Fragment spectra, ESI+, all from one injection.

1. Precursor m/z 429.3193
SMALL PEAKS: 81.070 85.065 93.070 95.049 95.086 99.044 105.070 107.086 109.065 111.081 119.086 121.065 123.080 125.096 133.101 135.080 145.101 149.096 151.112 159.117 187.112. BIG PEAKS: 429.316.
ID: Fragments with one fitting formula: 159.117 C12H15+, 151.112 C10H15O+, 119.086 C9H11+, 111.081 C7H11O+, 109.065 C7H9O+, 107.086 C8H11+, 105.070 C8H9+, 99.044 C5H7O2+, 95.086 C7H11+, 95.049 C6H7O+, 93.070 C7H9+, 85.065 C5H9O+, 81.070 C6H9+. Tentative formulas, best first: C28H45OS+ (score 0.13, explains 96%); C22H46NaO6+ (score 0.08, explains 100%). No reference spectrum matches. Retention 641 s.

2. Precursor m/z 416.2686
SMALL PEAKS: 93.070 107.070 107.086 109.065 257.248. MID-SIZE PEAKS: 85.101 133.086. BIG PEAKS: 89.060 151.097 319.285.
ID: Tentatively 2-[2-(2-dodecoxyethoxy)ethoxy]ethyl hydrogen sulfate, CCCCCCCCCCCCOCCOCCOCCOS(=O)(=O)O or a related isomer (C18H38O7S, [M+NH4]+). Likely class: Organic sulfuric acids and derivatives. Retention 630 s.
Peak formulas, by exact mass: 85.101 = C6H13+ | 89.060 = C4H9O2+ | 93.070 = C7H9+ | 107.070 = C4H11O3+ | 107.086 = C8H11+ | 109.065 = C7H9O+ | 151.097 = C6H15O4+ | 257.248 = C16H33O2+ loss of C2H9NO5S | 319.285 = C18H39O4+ loss of H3NO3S
Possible structures for C18H38O7S [M+NH4]+ (probability): 2-[2-(2-dodecoxyethoxy)ethoxy]ethyl hydrogen sulfate, CCCCCCCCCCCCOCCOCCOCCOS(=O)(=O)O (0.68) | not listed (0.32)

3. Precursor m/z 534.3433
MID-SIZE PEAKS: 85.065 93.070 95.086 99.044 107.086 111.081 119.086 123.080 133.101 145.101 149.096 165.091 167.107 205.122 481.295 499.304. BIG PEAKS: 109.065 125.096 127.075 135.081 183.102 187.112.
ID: Tentatively Cucurbitacin D, CC(C)(O)C=CC(=O)C(C)(O)C1C(O)CC2(C)C3CC=C4C(CC(O)C(=O)C4(C)C)C3(C)C(=O)CC12C or a related isomer (C30H44O7, [M+NH4]+). Retention 632 s.
Peak formulas, by exact mass: 85.065 = C5H9O+ | 93.070 = C7H9+ | 95.086 = C7H11+ | 99.044 = C5H7O2+ | 107.086 = C8H11+ | 109.065 = C7H9O+ | 111.081 = C7H11O+ | 119.086 = C9H11+ | 127.075 = C7H11O2+ | 165.091 = C10H13O2+ | 167.107 = C10H15O2+ | 183.102 = C10H15O3+ | 187.112 = C13H15O+ | 205.122 = C13H17O2+ | 481.295 = C30H41O5+ loss of 2 H2O + NH3 | 499.304 = C30H43O6+ loss of H2O + NH3
Possible structures for C30H44O7 [M+NH4]+ (probability): Cucurbitacin D, CC(C)(O)C=CC(=O)C(C)(O)C1C(O)CC2(C)C3CC=C4C(CC(O)C(=O)C4(C)C)C3(C)C(=O)CC12C (0.13) | not listed (0.87)

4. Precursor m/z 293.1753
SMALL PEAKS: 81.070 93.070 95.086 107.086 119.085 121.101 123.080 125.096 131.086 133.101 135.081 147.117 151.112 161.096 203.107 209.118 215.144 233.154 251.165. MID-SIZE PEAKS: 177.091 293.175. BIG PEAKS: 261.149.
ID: C17H25O4+; most likely C17H24O4 as [M+H]+. No structure assigned. Retention 631 s.
Peak formulas, by exact mass: 81.070 = C6H9+ | 93.070 = C7H9+ | 95.086 = C7H11+ loss of C10H14O4 | 107.086 = C8H11+ loss of C9H14O4 | 119.085 = C9H11+ loss of C8H14O4 | 131.086 = C10H11+ loss of C7H14O4 | 147.117 = C11H15+ loss of C6H10O4 | 151.112 = C10H15O+ loss of C7H10O3 | 161.096 = C11H13O+ loss of C6H12O3 | 177.091 = C11H13O2+ loss of C6H12O2 | 203.107 = C13H15O2+ loss of C4H10O2 | 209.118 = C12H17O3+ loss of C5H8O | 215.144 = C15H19O+ loss of C2H6O3 | 233.154 = C15H21O2+ loss of C2H4O2 | 251.165 = C15H23O3+ loss of C2H2O | 261.149 = C16H21O3+ loss of CH4O | 293.175 = precursor

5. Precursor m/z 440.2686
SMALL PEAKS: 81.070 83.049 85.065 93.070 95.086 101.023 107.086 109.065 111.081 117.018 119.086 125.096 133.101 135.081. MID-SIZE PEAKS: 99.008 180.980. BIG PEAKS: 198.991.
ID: [M+NH4]+ of C20H38O7S; best candidate, uncertain: Docusate, CCCCC(CC)COC(=O)CC(C(=O)OCC(CC)CCCC)S(=O)(=O)O. Likely class: Fatty Acyls. Retention 633 s.
Peak formulas, by exact mass: 81.070 = C6H9+ | 83.049 = C5H7O+ | 85.065 = C5H9O+ | 93.070 = C7H9+ | 95.086 = C7H11+ | 99.008 = C4H3O3+ | 101.023 = C4H5O3+ | 107.086 = C8H11+ | 109.065 = C7H9O+ | 111.081 = C7H11O+ | 117.018 = C4H5O4+ | 119.086 = C9H11+ | 180.980 = C4H5O6S+ | 198.991 = C4H7O7S+
Possible structures for C20H38O7S [M+NH4]+ (probability): Docusate, CCCCC(CC)COC(=O)CC(C(=O)OCC(CC)CCCC)S(=O)(=O)O (0.62) | 1,4-di(octan-3-yloxy)-1,4-dioxobutane-2-sulfonic acid, CCCCCC(CC)OC(=O)CC(C(=O)OC(CC)CCCCC)S(=O)(=O)O (0.04) | 1,4-dioctoxy-1,4-dioxobutane-2-sulfonic acid, CCCCCCCCOC(=O)CC(C(=O)OCCCCCCCC)S(=O)(=O)O (0.03) | not listed (0.31)

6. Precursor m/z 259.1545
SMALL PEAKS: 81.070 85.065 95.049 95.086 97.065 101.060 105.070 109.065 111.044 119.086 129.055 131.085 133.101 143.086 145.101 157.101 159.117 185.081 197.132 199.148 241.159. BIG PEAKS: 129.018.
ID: Tentative composition C13H23O5+. Retention 634 s.
Peak formulas, by exact mass: 81.070 = C6H9+ loss of C7H14O5 | 85.065 = C5H9O+ loss of C8H14O4 | 95.049 = C6H7O+ loss of C7H16O4 | 95.086 = C7H11+ loss of C6H12O5 | 97.065 = C6H9O+ loss of C7H14O4 | 101.060 = C5H9O2+ loss of C8H14O3 | 105.070 = C8H9+ loss of C5H14O5 | 109.065 = C7H9O+ loss of C6H14O4 | 111.044 = C6H7O2+ loss of C7H16O3 | 119.086 = C9H11+ loss of C4H12O5 | 129.018 = C5H5O4+ loss of C8H18O | 129.055 = C6H9O3+ loss of C7H14O2 | 131.085 = C10H11+ loss of C3H12O5 | 143.086 = C11H11+ loss of C2H12O5 | 157.101 = C12H13+ loss of CH10O5 | 159.117 = C12H15+ loss of CH8O5 | 185.081 = C9H13O4+ loss of C4H10O

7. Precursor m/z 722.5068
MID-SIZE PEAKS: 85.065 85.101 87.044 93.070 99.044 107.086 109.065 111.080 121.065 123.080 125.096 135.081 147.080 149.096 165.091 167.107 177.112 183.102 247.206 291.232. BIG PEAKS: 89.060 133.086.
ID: C37H72NO12+; most likely C37H68O12 as [M+NH4]+. No structure assigned. Retention 639 s.
Peak formulas, by exact mass: 85.065 = C5H9O+ | 85.101 = C6H13+ | 87.044 = C4H7O2+ | 89.060 = C4H9O2+ | 93.070 = C7H9+ | 99.044 = C5H7O2+ | 107.086 = C8H11+ | 109.065 = C7H9O+ | 111.080 = C7H11O+ | 147.080 = C10H11O+ | 165.091 = C10H13O2+ | 167.107 = C10H15O2+ | 177.112 = C8H17O4+ | 183.102 = C10H15O3+ | 247.206 = C17H27O+ | 291.232 = C19H31O2+
Possible structures for C37H68O12 [M+NH4]+ (probability): CCCCCCCCCc1ccc(OCCOCCOCCOCCOCCOCCOCCOCCOCCOCCOCCO)cc1 (0.45) | not listed (0.55)

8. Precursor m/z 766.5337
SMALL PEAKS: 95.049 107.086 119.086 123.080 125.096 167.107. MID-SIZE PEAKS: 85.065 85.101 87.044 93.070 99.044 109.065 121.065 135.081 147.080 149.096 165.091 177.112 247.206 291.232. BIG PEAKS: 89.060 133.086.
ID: Tentatively CCCCCCCCCc1ccc(OCCOCCOCCOCCOCCOCCOCCOCCOCCOCCOCCOCCO)cc1 or a related isomer (C39H72O13, [M+NH4]+). Retention 638 s.
Peak formulas, by exact mass: 85.065 = C5H9O+ | 85.101 = C6H13+ | 87.044 = C4H7O2+ | 89.060 = C4H9O2+ | 93.070 = C7H9+ | 95.049 = C6H7O+ | 99.044 = C5H7O2+ | 107.086 = C8H11+ | 109.065 = C7H9O+ | 119.086 = C9H11+ | 147.080 = C10H11O+ | 165.091 = C10H13O2+ | 167.107 = C10H15O2+ | 177.112 = C8H17O4+ | 247.206 = C17H27O+ | 291.232 = C19H31O2+
Possible structures for C39H72O13 [M+NH4]+ (probability): CCCCCCCCCc1ccc(OCCOCCOCCOCCOCCOCCOCCOCCOCCOCCOCCOCCO)cc1 (0.32) | CCCCCCC(C)(C)c1ccc(OCCOCCOCCOCCOCCOCCOCCOCCOCCOCCOCCOCCO)cc1 (0.04) | not listed (0.64)

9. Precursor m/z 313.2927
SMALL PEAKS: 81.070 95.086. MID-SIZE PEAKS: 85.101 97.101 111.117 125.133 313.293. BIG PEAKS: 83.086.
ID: Tentative composition C20H41S+. Retention 636 s.
Peak formulas, by exact mass: 81.070 = C6H9+ | 83.086 = C6H11+ | 85.101 = C6H13+ | 95.086 = C7H11+ | 97.101 = C7H13+ | 111.117 = C8H15+ | 125.133 = C9H17+ loss of C11H24S | 313.293 = precursor

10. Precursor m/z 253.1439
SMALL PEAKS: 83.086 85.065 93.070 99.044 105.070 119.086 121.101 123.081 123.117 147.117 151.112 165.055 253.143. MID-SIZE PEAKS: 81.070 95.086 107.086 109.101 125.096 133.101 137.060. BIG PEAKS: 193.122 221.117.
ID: Composition C14H21O4+; not identified further. A better scan would help confirm this. Retention 636 s.
Peak formulas, by exact mass: 81.070 = C6H9+ loss of C8H12O4 | 83.086 = C6H11+ loss of C8H10O4 | 85.065 = C5H9O+ loss of C9H12O3 | 93.070 = C7H9+ loss of C7H12O4 | 95.086 = C7H11+ loss of C7H10O4 | 99.044 = C5H7O2+ loss of C9H14O2 | 105.070 = C8H9+ loss of C6H12O4 | 107.086 = C8H11+ loss of C6H10O4 | 109.101 = C8H13+ loss of C6H8O4 | 119.086 = C9H11+ loss of C5H10O4 | 123.117 = C9H15+ loss of C5H6O4 | 137.060 = C8H9O2+ loss of C6H12O2 | 147.117 = C11H15+ loss of C3H6O4 | 151.112 = C10H15O+ loss of C4H6O3 | 165.055 = C9H9O3+ loss of C5H12O | 193.122 = C12H17O2+ loss of C2H4O2 | 221.117 = C13H17O3+ loss of CH4O | 253.143 = precursor

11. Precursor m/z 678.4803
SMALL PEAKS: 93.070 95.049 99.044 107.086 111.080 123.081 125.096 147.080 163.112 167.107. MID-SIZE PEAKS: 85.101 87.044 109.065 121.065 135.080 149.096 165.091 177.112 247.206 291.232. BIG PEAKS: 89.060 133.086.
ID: Tentatively CCCCCCCCCc1ccc(OCCOCCOCCOCCOCCOCCOCCOCCOCCOCCO)cc1 or a related isomer (C35H64O11, [M+NH4]+). Retention 640 s.
Peak formulas, by exact mass: 85.101 = C6H13+ | 87.044 = C4H7O2+ | 89.060 = C4H9O2+ | 93.070 = C7H9+ | 95.049 = C6H7O+ | 99.044 = C5H7O2+ | 107.086 = C8H11+ | 109.065 = C7H9O+ | 111.080 = C7H11O+ | 147.080 = C10H11O+ | 163.112 = C11H15O+ | 165.091 = C10H13O2+ | 167.107 = C10H15O2+ | 177.112 = C8H17O4+ | 247.206 = C17H27O+ | 291.232 = C19H31O2+
Possible structures for C35H64O11 [M+NH4]+ (probability): CCCCCCCCCc1ccc(OCCOCCOCCOCCOCCOCCOCCOCCOCCOCCO)cc1 (0.17) | CCCCCCC(C)(C)c1ccc(OCCOCCOCCOCCOCCOCCOCCOCCOCCOCCO)cc1 (0.14) | CC(C)CC(C)CC(C)c1ccc(OCCOCCOCCOCCOCCOCCOCCOCCOCCOCCO)cc1 (0.06) | not listed (0.63)

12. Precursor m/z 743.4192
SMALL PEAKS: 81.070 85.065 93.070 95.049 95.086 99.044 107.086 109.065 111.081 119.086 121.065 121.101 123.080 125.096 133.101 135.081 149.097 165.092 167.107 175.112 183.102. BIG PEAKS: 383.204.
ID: Tentative composition C36H64NaO14+. Another ion of the same compound would help confirm this. Retention 634 s.
Peak formulas, by exact mass: 81.070 = C6H9+ | 85.065 = C5H9O+ | 93.070 = C7H9+ | 95.049 = C6H7O+ | 95.086 = C7H11+ | 99.044 = C5H7O2+ | 107.086 = C8H11+ | 109.065 = C7H9O+ | 111.081 = C7H11O+ | 119.086 = C9H11+ | 165.092 = C10H13O2+ | 167.107 = C10H15O2+ | 175.112 = C12H15O+ | 183.102 = C10H15O3+ | 383.204 = C18H32NaO7+

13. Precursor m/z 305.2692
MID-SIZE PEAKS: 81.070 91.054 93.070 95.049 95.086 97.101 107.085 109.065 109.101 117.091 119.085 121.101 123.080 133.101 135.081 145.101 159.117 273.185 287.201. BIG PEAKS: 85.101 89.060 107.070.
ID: C17H37O4+; most likely C17H36O4 as [M+H]+. No structure assigned. Retention 639 s.
Peak formulas, by exact mass: 81.070 = C6H9+ | 85.101 = C6H13+ | 91.054 = C7H7+ | 93.070 = C7H9+ | 95.049 = C6H7O+ | 95.086 = C7H11+ | 97.101 = C7H13+ | 107.070 = C4H11O3+ loss of C13H26O | 107.085 = C8H11+ loss of C9H26O4 | 109.065 = C7H9O+ loss of C10H28O3 | 109.101 = C8H13+ loss of C9H24O4 | 117.091 = C6H13O2+ loss of C11H24O2 | 119.085 = C9H11+ loss of C8H26O4

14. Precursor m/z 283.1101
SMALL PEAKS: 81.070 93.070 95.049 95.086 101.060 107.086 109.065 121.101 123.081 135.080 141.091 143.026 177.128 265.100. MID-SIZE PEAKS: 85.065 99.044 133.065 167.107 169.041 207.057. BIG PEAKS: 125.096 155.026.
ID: Tentative composition C15H20ClO3+. Retention 629 s.
Peak formulas, by exact mass: 81.070 = C6H9+ | 85.065 = C5H9O+ loss of C10H11ClO2 | 93.070 = C7H9+ loss of C8H11ClO3 | 95.049 = C6H7O+ loss of C9H13ClO2 | 95.086 = C7H11+ loss of C8H9ClO3 | 99.044 = C5H7O2+ loss of C10H13ClO | 101.060 = C5H9O2+ loss of C10H11ClO | 107.086 = C8H11+ loss of C7H9ClO3 | 109.065 = C7H9O+ loss of C8H11ClO2 | 133.065 = C9H9O+ loss of C6H11ClO2 | 141.091 = C8H13O2+ loss of C7H7ClO | 143.026 = C7H8ClO+ loss of C8H12O2 | 155.026 = C8H8ClO+ loss of C7H12O2 | 167.107 = C10H15O2+ loss of C5H5ClO | 169.041 = C9H10ClO+ loss of C6H10O2 | 177.128 = C12H17O+ loss of C3H3ClO2 | 207.057 = C12H12ClO+ loss of C3H8O2 | 265.100 = C15H18ClO2+ loss of H2O

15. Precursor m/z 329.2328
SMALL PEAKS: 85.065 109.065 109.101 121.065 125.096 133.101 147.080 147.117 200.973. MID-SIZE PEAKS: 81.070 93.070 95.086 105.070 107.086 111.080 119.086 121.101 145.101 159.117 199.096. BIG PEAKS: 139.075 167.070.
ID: Tentative composition C18H33O5+. Retention 638 s.
Peak formulas, by exact mass: 81.070 = C6H9+ | 85.065 = C5H9O+ | 93.070 = C7H9+ | 95.086 = C7H11+ | 105.070 = C8H9+ | 107.086 = C8H11+ | 109.065 = C7H9O+ | 109.101 = C8H13+ | 111.080 = C7H11O+ | 119.086 = C9H11+ | 139.075 = C8H11O2+ loss of C10H22O3 | 147.080 = C10H11O+ loss of C8H22O4 | 147.117 = C11H15+ loss of C7H18O5 | 159.117 = C12H15+ loss of C6H18O5 | 167.070 = C9H11O3+ loss of C9H22O2 | 199.096 = C10H15O4+ loss of C8H18O

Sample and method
Source given for the study: environmental samples
MS platform: Q Exactive
Preparation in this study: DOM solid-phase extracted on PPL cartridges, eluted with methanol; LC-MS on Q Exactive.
Extract: PPL solid-phase extraction, methanol
Setting: water depth 900 m
Material: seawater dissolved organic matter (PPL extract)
Data set: DOM - Patagonia Fjord
